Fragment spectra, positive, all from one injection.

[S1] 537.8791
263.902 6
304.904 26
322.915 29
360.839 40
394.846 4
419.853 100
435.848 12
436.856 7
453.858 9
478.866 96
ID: Reads as inorganic or metal-containing ion. tR 1278 s.

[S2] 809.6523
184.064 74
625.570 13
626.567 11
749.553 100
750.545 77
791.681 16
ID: Best ion formula, uncertain: C47H90N2O6P+. This scan alone may not settle the call. Much of the strong signal is not assigned to this ion. tR 1279 s.

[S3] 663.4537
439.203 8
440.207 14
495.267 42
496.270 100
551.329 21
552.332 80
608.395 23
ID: [M+H]+ of C42H63O4P, probably Tris(2,4-di-tert-butylphenyl)phosphate, CC(C)(C)c1ccc(OP(=O)(Oc2ccc(C(C)(C)C)cc2C(C)(C)C)Oc2ccc(C(C)(C)C)cc2C(C)(C)C)c(C(C)(C)C)c1. tR 1283 s.

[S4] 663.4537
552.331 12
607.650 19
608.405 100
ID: Composition C42H64O4P+; not identified further. This scan alone may not settle the call. tR 1283 s.

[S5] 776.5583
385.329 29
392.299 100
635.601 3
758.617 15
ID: Best ion formula, uncertain: C45H79NO7P+. This scan alone may not settle the call. tR 1296 s.

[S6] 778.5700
95.085 10 C7H11+
119.086 10 C9H11+
184.074 14 C5H15NO4P+
292.300 14 C20H38N+
385.274 24 C25H37O3+
386.277 45
387.281 31
389.306 100 C25H41O3+
390.277 22 C20H41NO4P+
393.298 12 C24H41O4+
ID: Best ion formula, uncertain: C45H81NO7P+. Likely class: Glycerophospholipids. This scan alone may not settle the call. tR 1302 s.

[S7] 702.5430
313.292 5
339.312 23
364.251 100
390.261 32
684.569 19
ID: Composition C39H77NO7P+; not identified further. Likely class: Glycerophospholipids. This scan alone may not settle the call. tR 1311 s.

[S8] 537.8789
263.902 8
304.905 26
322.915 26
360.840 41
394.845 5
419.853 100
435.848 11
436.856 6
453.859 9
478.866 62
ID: Reads as inorganic or metal-containing ion. tR 1315 s.

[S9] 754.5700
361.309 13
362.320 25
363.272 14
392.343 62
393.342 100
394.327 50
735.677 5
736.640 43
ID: Best ion formula, uncertain: C43H81NO7P+. This scan alone may not settle the call. tR 1318 s.

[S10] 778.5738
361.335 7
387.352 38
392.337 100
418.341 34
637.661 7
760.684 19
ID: Best ion formula, uncertain: C45H81NO7P+. This scan alone may not settle the call. tR 1322 s.

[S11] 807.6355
146.982 10 C2H5NaO4P+
504.345 5 C26H51NO6P+
506.361 3
584.577 3
624.569 100
748.563 38 C42H80NNaO6P+ loss of C3H9N
807.636 3 precursor
ID: A weak lead: SM 40:2;O2, C45H89N2O6P, [M+Na]+. tR 1326 s.

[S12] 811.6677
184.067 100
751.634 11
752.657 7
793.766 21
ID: Composition C47H92N2O6P+; not identified further. This scan alone may not settle the call. tR 1335 s.

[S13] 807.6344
146.982 11 C2H5NaO4P+
184.074 3
624.569 100
748.562 37 C42H80NNaO6P+ loss of C3H9N
807.640 4 precursor
ID: A weak lead: SM 40:2;O2, C45H89N2O6P, [M+Na]+. tR 1351 s.

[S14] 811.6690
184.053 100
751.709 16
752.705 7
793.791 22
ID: Likely formula C47H91N2O6P ([M+H]+, ion C47H92N2O6P+). Likely class: Sphingolipids. This scan alone may not settle the call. tR 1353 s.

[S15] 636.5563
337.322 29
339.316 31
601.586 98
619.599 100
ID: Reads as inorganic or metal-containing ion. tR 1353 s.

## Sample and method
Mass spectrometer: LTQ Velos ETD
Method: LC-MS/MS lipidomics positive mode
Run type: pooled QC
Dataset: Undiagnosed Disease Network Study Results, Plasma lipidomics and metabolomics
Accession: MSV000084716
